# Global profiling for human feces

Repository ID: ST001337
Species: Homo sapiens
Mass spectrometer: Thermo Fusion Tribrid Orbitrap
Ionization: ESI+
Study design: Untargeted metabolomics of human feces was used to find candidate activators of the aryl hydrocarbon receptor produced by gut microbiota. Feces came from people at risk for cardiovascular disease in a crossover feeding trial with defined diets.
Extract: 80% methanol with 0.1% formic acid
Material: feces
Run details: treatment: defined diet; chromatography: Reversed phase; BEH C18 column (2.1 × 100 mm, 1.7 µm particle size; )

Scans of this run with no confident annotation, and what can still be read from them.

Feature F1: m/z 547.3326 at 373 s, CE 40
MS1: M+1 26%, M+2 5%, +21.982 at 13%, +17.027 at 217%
73.0651 18
87.0443 127 <C4H7O2+>
89.0600 999 <C4H9O2+>
131.0707 21
133.0861 390 <C6H13O3+>
177.1124 66 <C8H17O4+>
-> Likely dodecaethylene glycol, OCCOCCOCCOCCOCCOCCOCCOCCOCCOCCOCCOCCO (C24H50O13, [M+H]+). Likely class: Organooxygen compounds.
Chance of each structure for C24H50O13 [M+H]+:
dodecaethylene glycol, OCCOCCOCCOCCOCCOCCOCCOCCOCCOCCOCCOCCO: 84%
other: 16%

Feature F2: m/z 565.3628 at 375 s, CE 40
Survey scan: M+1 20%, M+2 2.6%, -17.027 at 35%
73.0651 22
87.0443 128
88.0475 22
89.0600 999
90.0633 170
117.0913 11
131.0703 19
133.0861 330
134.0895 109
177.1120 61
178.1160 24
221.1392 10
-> dodecaethylene glycol, OCCOCCOCCOCCOCCOCCOCCOCCOCCOCCOCCOCCO; C24H50O13, [M+NH4]+. No standard was run. Likely class: Organooxygen compounds. What was isolated is the M+1 isotope of that ion.

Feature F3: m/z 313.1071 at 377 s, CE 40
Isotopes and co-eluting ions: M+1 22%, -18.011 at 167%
55.0545 170 <C4H7+>
57.0704 171 <C4H9+>
91.0548 367 <C7H7+>
119.0493 277 <C8H7O+>
121.0282 959 <C7H5O2+>
147.0443 456 <C9H7O2+>
148.0652 175
169.8011 178
173.0598 352 <C11H9O2+>
211.0753 999 <C14H11O2+>
236.8903 187
253.0884 303
277.0850 224
295.0958 224
-> Tentative composition C18H17O5+.
